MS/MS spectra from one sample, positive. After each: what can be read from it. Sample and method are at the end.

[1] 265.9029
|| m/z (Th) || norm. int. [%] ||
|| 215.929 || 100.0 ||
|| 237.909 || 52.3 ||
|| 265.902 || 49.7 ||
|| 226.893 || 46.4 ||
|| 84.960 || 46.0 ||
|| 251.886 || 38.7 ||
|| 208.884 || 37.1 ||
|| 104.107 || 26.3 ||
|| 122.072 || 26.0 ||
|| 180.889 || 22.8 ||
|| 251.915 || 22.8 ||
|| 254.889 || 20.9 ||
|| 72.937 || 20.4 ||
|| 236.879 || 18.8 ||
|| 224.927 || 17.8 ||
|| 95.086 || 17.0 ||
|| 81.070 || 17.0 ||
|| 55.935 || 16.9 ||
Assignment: Likely inorganic or metal-containing ion. Estimated probability 0.80. The spectrum may be mixed. tR 3.9 min. Energy setting: 40.

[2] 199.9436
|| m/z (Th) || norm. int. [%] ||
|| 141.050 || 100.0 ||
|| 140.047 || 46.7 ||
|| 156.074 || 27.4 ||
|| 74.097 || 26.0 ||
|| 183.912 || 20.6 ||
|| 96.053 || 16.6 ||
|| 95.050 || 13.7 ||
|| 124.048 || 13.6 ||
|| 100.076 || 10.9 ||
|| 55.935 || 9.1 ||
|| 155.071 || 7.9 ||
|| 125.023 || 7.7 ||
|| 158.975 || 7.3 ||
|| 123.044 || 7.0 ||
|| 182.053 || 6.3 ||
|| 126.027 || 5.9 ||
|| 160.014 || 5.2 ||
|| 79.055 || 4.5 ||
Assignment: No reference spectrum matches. No confident formula. The spectrum may be mixed. tR 3.9 min. Energy setting: 40.

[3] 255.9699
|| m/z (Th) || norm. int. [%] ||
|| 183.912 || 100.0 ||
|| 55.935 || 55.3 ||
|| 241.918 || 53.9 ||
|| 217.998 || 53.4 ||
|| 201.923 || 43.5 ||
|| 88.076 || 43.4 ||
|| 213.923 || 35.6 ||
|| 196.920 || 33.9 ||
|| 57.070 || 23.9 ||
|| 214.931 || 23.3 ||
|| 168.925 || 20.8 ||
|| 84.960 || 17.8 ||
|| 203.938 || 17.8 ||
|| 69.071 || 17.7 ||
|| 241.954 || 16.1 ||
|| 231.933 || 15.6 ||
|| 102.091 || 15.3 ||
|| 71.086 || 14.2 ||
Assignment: Likely inorganic or metal-containing ion. Estimated probability 0.80. The spectrum may be mixed. tR 3.8 min. Energy setting: 40.

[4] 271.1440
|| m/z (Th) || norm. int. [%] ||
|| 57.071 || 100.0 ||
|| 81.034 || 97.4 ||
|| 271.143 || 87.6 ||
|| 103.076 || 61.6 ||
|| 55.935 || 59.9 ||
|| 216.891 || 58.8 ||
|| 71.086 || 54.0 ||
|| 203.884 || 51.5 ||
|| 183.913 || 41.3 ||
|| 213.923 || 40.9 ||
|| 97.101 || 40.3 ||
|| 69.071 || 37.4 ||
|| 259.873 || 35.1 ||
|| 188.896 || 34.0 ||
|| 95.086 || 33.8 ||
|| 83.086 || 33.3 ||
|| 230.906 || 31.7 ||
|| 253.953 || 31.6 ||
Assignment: Tentative composition C16H19N2O2+. This spectrum alone may not be enough to confirm it. The spectrum may be mixed. tR 3.8 min. Energy setting: 40.

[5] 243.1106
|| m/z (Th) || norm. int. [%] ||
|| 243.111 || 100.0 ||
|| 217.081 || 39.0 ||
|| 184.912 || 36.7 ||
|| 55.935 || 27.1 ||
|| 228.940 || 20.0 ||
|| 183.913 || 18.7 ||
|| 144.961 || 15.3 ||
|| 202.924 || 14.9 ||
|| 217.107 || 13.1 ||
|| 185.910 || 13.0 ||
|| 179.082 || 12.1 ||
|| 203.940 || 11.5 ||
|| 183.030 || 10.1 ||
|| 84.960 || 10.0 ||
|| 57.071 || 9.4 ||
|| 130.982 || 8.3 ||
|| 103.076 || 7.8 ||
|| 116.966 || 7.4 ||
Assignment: Composition C12H16N2NaO2+; not identified further. Another ion of the same compound would help confirm this. The spectrum may be mixed. tR 3.8 min. Energy setting: 40.

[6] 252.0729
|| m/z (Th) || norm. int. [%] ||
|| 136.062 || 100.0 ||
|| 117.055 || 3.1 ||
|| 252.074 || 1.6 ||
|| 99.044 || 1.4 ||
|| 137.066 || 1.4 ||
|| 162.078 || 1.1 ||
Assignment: C9H10N5O4+; most likely C9H9N5O4 as [M+H]+. No structure assigned. Estimated probability 0.86. The spectrum may be mixed. tR 3.8 min. Energy setting: 40.
Structure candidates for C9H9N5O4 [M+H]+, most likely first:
- 2-(6-aminopurin-9-yl)butanedioic acid, Nc1ncnc2c1ncn2C(CC(=O)O)C(=O)O 0.48
- something else 0.52

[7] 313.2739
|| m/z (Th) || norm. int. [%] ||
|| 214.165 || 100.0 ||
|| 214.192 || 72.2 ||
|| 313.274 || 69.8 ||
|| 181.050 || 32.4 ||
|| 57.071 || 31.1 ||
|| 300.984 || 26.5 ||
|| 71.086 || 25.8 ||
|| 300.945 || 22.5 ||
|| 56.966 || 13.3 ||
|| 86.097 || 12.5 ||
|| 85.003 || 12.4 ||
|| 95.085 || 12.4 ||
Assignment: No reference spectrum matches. No confident formula. By mass alone: 95.085 C7H11+, 86.097 C5H12N+, 71.086 C5H11+, 57.071 C4H9+. tR 3.8 min. Energy setting: 40.

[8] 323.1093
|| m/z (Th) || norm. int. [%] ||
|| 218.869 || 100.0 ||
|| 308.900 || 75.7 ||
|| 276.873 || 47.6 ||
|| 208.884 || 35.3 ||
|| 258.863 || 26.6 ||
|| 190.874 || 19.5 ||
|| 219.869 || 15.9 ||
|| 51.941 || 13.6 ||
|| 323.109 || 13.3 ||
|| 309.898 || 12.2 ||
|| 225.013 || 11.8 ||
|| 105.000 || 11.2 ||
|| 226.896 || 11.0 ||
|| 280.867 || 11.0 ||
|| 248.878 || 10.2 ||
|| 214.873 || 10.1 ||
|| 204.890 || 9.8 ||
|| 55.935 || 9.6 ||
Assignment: Tentative composition C10H16N6NaO5+. Another ion of the same compound would help confirm this. Much of the strong signal is not assigned to this ion. The spectrum may be mixed. tR 3.9 min. Energy setting: 40.

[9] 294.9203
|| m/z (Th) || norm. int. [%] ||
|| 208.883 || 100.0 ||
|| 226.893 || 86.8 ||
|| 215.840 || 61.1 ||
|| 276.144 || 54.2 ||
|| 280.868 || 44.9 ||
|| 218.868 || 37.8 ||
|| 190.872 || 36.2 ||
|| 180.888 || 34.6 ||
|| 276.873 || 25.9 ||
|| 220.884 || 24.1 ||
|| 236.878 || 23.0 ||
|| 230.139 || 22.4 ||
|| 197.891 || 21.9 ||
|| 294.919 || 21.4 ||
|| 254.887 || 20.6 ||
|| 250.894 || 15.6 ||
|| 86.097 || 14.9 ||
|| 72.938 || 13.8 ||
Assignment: Likely inorganic or metal-containing ion. Estimated probability 0.80. The spectrum may be mixed. tR 3.8 min. Energy setting: 40.

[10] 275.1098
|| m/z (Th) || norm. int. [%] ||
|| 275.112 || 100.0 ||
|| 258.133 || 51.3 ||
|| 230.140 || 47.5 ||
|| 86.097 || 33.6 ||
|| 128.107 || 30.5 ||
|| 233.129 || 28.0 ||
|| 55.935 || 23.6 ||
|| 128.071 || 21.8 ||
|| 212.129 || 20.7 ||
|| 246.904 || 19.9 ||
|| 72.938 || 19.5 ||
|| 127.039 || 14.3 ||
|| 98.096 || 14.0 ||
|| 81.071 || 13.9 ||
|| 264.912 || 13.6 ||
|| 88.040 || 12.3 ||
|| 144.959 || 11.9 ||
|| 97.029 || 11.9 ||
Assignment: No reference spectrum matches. No confident formula. By mass alone: 128.107 C7H14NO+, 98.096 C6H12N+, 97.029 C5H5O2+, 81.071 C6H9+. The spectrum may be mixed. tR 3.9 min. Energy setting: 40.

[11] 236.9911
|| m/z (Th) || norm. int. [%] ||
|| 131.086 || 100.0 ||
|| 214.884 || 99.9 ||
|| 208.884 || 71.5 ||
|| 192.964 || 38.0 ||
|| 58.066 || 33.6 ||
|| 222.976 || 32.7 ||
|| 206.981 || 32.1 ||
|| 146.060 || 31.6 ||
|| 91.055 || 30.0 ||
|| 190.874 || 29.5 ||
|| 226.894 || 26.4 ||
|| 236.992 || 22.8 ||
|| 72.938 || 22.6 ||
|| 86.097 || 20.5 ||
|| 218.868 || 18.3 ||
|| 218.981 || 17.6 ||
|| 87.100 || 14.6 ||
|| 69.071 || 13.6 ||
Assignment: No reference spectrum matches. No confident formula. Mass differences fit CH2O to 206.981. The spectrum may be mixed. tR 3.9 min. Energy setting: 40.

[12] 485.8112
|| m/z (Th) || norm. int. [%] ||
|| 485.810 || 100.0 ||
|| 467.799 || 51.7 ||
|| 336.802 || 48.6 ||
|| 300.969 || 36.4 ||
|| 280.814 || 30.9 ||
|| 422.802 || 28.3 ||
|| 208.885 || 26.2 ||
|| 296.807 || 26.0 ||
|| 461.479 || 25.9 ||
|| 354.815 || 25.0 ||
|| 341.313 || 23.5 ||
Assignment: Likely inorganic or metal-containing ion. Estimated probability 0.80. tR 3.9 min. Energy setting: 40.

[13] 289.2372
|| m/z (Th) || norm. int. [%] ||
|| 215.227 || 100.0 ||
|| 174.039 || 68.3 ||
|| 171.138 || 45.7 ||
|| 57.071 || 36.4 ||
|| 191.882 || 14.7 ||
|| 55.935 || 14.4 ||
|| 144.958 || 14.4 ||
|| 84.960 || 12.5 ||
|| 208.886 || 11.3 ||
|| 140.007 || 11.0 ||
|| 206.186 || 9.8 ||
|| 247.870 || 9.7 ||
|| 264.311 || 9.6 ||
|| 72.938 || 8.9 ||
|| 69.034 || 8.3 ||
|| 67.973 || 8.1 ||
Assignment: Tentative composition C16H33O4+. This scan alone may not settle the call. Much of the strong signal is not assigned to this ion. The spectrum may be mixed. tR 3.8 min. Energy setting: 40.

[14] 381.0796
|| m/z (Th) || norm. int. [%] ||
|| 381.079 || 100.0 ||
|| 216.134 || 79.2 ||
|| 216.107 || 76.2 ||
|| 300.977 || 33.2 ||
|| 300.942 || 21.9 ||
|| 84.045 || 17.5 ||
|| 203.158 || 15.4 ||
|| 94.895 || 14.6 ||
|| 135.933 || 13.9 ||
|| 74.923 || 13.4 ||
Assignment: Likely inorganic or metal-containing ion. This scan alone may not settle the call. Estimated probability 0.78. tR 3.8 min. Energy setting: 40.

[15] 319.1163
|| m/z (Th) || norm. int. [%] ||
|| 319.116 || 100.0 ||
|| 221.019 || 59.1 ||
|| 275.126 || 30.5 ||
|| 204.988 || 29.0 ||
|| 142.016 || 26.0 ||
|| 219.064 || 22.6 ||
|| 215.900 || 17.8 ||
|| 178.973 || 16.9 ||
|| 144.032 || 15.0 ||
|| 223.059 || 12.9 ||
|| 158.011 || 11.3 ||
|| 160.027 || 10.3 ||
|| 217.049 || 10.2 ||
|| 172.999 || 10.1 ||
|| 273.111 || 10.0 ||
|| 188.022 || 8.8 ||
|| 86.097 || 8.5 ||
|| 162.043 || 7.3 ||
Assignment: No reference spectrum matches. No confident formula. Mass differences fit CH2O2 to 273.111. By mass alone: 86.097 C5H12N+. tR 3.8 min. Energy setting: 40.

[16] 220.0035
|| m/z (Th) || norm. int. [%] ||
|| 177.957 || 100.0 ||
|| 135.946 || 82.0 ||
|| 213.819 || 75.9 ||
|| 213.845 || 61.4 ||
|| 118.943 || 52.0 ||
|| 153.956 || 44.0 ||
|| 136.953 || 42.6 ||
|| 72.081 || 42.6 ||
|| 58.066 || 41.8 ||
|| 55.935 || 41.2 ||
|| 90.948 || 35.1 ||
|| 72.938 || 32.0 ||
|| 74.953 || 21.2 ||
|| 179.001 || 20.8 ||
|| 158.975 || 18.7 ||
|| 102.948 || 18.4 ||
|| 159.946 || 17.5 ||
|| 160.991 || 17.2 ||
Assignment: Likely inorganic or metal-containing ion. Estimated probability 0.80. The spectrum may be mixed. tR 3.9 min. Energy setting: 40.

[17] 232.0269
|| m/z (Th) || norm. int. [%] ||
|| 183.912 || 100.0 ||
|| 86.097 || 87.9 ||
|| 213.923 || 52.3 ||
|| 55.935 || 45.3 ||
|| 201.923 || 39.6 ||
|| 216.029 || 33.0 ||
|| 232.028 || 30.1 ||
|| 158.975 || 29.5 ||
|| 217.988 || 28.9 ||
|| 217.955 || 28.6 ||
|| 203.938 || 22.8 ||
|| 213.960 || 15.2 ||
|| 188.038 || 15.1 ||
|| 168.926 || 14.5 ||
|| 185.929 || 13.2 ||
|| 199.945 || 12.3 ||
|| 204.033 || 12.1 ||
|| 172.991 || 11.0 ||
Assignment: Likely inorganic or metal-containing ion. Estimated probability 0.80. The spectrum may be mixed. tR 3.9 min. Energy setting: 40.

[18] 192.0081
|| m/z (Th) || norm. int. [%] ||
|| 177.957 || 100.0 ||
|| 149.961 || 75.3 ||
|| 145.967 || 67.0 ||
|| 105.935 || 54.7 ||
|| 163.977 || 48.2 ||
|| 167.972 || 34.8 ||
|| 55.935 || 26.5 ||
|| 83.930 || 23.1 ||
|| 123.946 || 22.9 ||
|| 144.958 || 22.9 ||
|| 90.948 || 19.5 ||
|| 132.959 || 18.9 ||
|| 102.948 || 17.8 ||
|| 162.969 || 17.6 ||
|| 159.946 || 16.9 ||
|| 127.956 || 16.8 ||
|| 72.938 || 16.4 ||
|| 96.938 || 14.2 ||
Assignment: Likely inorganic or metal-containing ion. Estimated probability 0.80. The spectrum may be mixed. tR 3.8 min. Energy setting: 40.

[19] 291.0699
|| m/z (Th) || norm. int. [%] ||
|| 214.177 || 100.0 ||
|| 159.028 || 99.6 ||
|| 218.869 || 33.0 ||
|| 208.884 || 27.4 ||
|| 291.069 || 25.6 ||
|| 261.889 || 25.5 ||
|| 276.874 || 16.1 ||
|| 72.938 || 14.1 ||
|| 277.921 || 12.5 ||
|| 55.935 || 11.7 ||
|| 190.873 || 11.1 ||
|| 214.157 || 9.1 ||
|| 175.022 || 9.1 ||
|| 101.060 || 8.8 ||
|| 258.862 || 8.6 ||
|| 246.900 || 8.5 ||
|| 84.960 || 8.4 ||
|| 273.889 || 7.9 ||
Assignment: Composition C10H12N4NaO5+; not identified further. Much of the strong signal is not assigned to this ion. The spectrum may be mixed. tR 3.9 min. Energy setting: 40.

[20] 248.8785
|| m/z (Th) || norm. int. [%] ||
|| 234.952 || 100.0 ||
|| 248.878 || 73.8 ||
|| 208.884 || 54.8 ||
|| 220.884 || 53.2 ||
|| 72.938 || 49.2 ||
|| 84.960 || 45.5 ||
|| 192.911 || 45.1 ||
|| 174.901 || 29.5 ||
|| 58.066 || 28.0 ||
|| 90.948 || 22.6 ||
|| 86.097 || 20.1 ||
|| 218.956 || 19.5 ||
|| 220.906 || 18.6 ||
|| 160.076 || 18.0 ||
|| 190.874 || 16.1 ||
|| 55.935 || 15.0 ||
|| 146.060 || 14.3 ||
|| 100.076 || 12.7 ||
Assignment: Likely inorganic or metal-containing ion. Estimated probability 0.80. The spectrum may be mixed. tR 3.9 min. Energy setting: 40.

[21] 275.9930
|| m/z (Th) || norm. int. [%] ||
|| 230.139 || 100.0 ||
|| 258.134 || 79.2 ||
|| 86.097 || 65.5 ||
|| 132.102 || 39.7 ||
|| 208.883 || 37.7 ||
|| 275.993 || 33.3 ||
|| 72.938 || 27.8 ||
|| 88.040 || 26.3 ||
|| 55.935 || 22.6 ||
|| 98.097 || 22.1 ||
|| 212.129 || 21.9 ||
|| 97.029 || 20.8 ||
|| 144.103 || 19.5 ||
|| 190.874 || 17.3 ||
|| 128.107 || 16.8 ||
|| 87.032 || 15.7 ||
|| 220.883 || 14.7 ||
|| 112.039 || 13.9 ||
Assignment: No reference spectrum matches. No confident formula. By mass alone: 112.039 C5H6NO2+, 97.029 C5H5O2+. The spectrum may be mixed. tR 3.9 min. Energy setting: 40.

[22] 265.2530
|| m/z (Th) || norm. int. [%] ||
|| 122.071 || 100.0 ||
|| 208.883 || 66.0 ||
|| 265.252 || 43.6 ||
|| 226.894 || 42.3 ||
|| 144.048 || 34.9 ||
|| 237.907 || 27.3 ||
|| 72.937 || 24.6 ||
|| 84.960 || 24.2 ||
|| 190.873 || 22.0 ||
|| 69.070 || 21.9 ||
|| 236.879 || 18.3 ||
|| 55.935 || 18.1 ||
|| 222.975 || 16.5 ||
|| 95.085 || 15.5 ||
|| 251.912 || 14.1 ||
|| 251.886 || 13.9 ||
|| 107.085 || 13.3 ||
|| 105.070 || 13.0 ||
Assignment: Tentative composition C18H33O+. Another ion of the same compound would help confirm this. The spectrum may be mixed. tR 3.9 min. Energy setting: 40.

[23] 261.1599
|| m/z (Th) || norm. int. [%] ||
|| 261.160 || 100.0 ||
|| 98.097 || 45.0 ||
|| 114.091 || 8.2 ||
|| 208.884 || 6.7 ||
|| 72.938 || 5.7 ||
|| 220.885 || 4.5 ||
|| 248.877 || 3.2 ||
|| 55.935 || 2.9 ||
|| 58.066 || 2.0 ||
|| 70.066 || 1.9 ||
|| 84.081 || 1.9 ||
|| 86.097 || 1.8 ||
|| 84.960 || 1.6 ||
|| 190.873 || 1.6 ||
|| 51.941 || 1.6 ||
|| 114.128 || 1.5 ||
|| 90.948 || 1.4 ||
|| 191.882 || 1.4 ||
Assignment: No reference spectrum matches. Ranked ion formulas (unconfirmed): C15H21N2O2+ (score 0.49, explains 48%). By mass alone: 98.097 C6H12N+. tR 3.9 min. Energy setting: 40.

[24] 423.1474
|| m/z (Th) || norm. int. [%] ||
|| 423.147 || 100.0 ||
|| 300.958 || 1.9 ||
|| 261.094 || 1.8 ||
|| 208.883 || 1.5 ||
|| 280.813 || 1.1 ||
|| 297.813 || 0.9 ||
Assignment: Tentative composition C15H28NaO12+. This scan alone may not settle the call. tR 3.9 min. Energy setting: 40.

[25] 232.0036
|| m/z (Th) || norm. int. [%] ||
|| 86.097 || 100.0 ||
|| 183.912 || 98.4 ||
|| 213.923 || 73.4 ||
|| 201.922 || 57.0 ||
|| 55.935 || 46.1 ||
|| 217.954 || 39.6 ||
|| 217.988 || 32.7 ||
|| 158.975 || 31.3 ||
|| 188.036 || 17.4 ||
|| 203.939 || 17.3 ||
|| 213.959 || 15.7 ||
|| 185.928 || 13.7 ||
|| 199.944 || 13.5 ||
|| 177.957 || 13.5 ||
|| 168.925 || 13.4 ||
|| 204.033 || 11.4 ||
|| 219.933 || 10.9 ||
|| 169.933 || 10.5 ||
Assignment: Likely inorganic or metal-containing ion. Estimated probability 0.80. The spectrum may be mixed. tR 3.9 min. Energy setting: 40.

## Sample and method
Species: Triticum aestivum
Instrument: Thermo Q Exactive HF-X Orbitrap
Material: grain
Extract: 80% methanol
Strain: Zhengmai 7698
Method: positive polarity, C18
Run details: chromatography: Reversed phase; Thermo Hypersil GOLD C18 (100 x 2.1mm, 1.9um); cultivar: ZM7698
Title: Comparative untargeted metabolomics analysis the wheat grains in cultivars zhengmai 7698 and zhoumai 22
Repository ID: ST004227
